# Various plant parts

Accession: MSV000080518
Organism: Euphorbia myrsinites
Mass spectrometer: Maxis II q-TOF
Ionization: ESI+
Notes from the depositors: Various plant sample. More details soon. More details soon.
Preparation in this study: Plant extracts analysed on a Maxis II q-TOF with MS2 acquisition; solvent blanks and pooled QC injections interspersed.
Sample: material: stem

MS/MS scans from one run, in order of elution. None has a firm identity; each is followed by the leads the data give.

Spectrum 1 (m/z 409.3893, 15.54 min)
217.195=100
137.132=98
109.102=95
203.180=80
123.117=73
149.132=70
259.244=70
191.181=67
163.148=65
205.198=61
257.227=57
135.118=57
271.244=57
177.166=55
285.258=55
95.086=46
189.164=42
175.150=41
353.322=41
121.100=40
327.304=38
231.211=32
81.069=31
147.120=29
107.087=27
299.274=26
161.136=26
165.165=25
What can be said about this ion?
Possibly a dimer of the ion at 205.198. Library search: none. No formula scored well. Low-mass fragments fit 165.165 C12H21+, 135.118 C10H15+, 109.102 C8H13+, 107.087 C8H11+.

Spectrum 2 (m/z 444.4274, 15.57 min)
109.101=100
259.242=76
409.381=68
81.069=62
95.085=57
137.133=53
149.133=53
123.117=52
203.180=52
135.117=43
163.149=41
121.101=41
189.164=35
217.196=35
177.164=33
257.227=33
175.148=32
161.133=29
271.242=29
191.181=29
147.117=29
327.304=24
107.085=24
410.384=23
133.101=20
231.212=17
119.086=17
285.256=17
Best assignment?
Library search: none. No formula scored well. Low-mass fragments fit 163.149 C12H19+, 149.133 C11H17+, 137.133 C10H17+, 135.117 C10H15+.

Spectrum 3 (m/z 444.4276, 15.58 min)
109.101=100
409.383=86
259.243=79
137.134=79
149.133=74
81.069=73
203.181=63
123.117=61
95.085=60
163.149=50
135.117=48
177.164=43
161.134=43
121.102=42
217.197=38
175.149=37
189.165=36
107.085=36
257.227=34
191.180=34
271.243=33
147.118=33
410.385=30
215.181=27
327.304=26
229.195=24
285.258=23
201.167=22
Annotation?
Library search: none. No formula scored well. Low-mass fragments fit 163.149 C12H19+, 149.133 C11H17+, 137.134 C10H17+, 135.117 C10H15+, 123.117 C9H15+, 121.102 C9H13+.

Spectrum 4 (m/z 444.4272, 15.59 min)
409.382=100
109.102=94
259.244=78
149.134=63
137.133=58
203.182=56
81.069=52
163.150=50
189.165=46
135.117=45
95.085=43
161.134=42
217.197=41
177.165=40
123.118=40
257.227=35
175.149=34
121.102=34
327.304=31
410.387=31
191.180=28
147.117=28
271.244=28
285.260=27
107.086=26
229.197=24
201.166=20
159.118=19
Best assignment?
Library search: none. No formula scored well. Low-mass fragments fit 163.150 C12H19+, 149.134 C11H17+, 137.133 C10H17+, 135.117 C10H15+, 123.118 C9H15+, 121.102 C9H13+, 109.102 C8H13+, 107.086 C8H11+.

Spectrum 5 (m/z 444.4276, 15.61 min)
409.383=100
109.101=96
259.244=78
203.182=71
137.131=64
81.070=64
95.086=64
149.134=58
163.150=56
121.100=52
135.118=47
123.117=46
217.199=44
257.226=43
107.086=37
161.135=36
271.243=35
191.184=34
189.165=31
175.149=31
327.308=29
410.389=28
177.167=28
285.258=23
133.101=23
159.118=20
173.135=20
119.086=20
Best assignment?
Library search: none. No formula scored well. Low-mass fragments fit 163.150 C12H19+, 135.118 C10H15+, 107.086 C8H11+, 95.086 C7H11+.

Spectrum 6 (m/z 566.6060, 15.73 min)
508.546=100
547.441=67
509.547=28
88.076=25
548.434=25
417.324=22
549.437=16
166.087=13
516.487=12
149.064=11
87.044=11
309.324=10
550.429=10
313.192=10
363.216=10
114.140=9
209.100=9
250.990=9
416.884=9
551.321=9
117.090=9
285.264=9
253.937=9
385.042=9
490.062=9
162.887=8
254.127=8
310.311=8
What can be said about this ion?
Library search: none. No formula scored well. Low-mass fragments fit 88.076 C4H10NO+, 87.044 C4H7O2+.

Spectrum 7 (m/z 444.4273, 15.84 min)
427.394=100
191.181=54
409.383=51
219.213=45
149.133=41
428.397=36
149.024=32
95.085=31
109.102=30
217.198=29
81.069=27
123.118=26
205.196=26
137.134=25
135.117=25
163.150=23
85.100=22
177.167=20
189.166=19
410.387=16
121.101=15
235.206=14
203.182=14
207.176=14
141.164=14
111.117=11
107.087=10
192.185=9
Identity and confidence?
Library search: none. No formula scored well. Low-mass fragments fit 149.133 C11H17+, 141.164 C10H21+, 137.134 C10H17+, 123.118 C9H15+, 121.101 C9H13+, 111.117 C8H15+, 109.102 C8H13+, 107.087 C8H11+, 85.100 C6H13+.

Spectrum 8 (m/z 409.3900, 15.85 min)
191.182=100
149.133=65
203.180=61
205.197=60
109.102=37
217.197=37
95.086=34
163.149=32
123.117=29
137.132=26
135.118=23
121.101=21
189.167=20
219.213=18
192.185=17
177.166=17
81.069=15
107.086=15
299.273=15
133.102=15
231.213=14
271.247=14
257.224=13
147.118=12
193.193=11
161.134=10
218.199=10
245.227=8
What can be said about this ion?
Possibly a dimer of the ion at 205.197. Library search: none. No formula scored well. Low-mass fragments fit 163.149 C12H19+, 149.133 C11H17+, 135.118 C10H15+, 109.102 C8H13+, 107.086 C8H11+.

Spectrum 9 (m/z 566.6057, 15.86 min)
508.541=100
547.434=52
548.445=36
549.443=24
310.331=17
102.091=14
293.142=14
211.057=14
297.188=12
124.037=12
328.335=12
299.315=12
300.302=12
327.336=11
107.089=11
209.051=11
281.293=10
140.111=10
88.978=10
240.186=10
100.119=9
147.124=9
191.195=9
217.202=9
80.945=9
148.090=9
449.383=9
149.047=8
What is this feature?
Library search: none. No formula scored well. Low-mass fragments fit 147.124 C5H15N4O+.

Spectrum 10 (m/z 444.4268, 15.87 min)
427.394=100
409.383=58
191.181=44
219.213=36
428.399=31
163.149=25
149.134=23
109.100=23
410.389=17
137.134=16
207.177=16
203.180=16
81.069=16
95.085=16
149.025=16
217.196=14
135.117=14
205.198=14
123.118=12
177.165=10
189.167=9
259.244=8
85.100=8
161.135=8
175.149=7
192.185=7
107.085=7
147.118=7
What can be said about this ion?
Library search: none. No formula scored well. Low-mass fragments fit 163.149 C12H19+, 149.134 C11H17+, 137.134 C10H17+, 123.118 C9H15+, 85.100 C6H13+.

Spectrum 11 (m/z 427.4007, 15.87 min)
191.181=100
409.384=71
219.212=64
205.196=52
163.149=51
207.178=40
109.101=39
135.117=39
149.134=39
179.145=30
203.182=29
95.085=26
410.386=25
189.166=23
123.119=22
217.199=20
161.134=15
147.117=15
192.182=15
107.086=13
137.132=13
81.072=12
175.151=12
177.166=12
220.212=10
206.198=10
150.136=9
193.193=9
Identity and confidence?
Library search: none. No formula scored well. Low-mass fragments fit 163.149 C12H19+, 135.117 C10H15+, 107.086 C8H11+.

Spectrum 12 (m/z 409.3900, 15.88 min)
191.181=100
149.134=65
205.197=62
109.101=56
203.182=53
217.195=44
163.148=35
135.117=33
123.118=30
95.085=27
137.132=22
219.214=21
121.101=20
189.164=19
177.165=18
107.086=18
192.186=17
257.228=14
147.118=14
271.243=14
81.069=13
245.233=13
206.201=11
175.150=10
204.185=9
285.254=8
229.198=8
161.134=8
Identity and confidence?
Possibly a dimer of the ion at 205.197. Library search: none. No formula scored well. Low-mass fragments fit 149.134 C11H17+, 123.118 C9H15+.

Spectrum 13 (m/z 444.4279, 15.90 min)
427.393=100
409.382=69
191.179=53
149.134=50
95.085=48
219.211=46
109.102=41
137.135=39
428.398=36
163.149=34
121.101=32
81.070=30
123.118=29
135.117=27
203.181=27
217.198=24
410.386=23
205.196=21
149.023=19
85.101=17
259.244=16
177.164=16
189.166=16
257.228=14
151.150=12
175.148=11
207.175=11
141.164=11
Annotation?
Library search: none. No formula scored well. Low-mass fragments fit 163.149 C12H19+, 149.134 C11H17+, 141.164 C10H21+, 123.118 C9H15+, 109.102 C8H13+, 85.101 C6H13+.

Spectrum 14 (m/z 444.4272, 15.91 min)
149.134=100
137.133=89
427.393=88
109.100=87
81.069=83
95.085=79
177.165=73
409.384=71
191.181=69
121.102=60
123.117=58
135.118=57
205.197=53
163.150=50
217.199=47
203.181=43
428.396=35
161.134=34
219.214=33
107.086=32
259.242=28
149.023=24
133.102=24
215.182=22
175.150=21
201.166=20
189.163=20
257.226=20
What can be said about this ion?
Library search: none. No formula scored well. Low-mass fragments fit 163.150 C12H19+, 149.134 C11H17+, 137.133 C10H17+, 135.118 C10H15+, 121.102 C9H13+.

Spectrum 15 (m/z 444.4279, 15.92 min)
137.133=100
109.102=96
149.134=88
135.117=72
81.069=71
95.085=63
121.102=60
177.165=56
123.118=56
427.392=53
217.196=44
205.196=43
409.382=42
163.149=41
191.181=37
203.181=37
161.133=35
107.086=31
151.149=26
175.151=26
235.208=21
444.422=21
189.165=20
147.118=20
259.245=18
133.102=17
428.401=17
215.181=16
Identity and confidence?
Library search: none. No formula scored well. Low-mass fragments fit 163.149 C12H19+, 151.149 C11H19+, 149.134 C11H17+, 137.133 C10H17+, 135.117 C10H15+, 123.118 C9H15+, 121.102 C9H13+, 109.102 C8H13+, 107.086 C8H11+.

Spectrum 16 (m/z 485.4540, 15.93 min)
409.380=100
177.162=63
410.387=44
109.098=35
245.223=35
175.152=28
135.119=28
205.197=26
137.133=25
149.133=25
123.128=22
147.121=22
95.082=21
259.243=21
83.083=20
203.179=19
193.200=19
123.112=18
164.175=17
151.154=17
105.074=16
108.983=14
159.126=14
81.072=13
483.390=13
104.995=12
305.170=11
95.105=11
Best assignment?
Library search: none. No formula scored well. Low-mass fragments fit 149.133 C11H17+, 137.133 C10H17+.

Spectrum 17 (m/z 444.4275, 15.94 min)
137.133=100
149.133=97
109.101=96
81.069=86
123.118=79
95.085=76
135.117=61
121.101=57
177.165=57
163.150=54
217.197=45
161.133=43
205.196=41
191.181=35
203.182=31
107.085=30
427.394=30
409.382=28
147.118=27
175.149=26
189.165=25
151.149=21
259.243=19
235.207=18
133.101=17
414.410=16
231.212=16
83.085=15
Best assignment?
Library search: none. No formula scored well. Low-mass fragments fit 163.150 C12H19+, 151.149 C11H19+, 149.133 C11H17+, 137.133 C10H17+, 135.117 C10H15+, 123.118 C9H15+, 83.085 C6H11+.

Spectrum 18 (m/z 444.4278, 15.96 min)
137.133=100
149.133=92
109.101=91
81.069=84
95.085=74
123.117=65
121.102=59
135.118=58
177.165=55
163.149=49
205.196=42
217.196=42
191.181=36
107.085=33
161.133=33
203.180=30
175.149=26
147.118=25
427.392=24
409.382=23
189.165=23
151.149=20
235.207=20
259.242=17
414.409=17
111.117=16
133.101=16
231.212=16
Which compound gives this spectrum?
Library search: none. No formula scored well. Low-mass fragments fit 163.149 C12H19+, 151.149 C11H19+, 149.133 C11H17+, 137.133 C10H17+, 135.118 C10H15+, 121.102 C9H13+, 111.117 C8H15+.

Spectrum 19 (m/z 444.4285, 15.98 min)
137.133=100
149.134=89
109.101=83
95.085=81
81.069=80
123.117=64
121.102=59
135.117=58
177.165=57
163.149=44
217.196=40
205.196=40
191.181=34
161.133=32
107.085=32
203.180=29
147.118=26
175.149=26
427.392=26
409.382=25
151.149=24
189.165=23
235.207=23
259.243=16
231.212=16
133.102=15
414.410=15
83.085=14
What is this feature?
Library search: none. Ranked ion formulas (unconfirmed): C29H54N3+ 0.17. Low-mass fragments fit 163.149 C12H19+, 151.149 C11H19+, 149.134 C11H17+, 137.133 C10H17+, 135.117 C10H15+, 123.117 C9H15+, 121.102 C9H13+, 83.085 C6H11+.
